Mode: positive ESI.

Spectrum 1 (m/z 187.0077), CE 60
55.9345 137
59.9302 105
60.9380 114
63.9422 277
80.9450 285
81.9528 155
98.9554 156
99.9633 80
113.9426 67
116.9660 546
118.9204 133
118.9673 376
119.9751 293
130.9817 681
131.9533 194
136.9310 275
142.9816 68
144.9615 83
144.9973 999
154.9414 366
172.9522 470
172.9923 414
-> Reads as inorganic or metal-containing ion. The spectrum may be mixed. RT = 816 s

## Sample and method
Acquired on: Thermo Q Exactive Orbitrap
Study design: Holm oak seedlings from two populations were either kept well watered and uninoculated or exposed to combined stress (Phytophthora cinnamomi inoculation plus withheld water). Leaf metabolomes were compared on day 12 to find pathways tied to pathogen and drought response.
This injection: run type: pooled QC; method: positive mode; chromatography: Reversed phase; ACQUITY UPLC BEH C18 (100 x 2.1mm,1.7um); material: Plant
Project: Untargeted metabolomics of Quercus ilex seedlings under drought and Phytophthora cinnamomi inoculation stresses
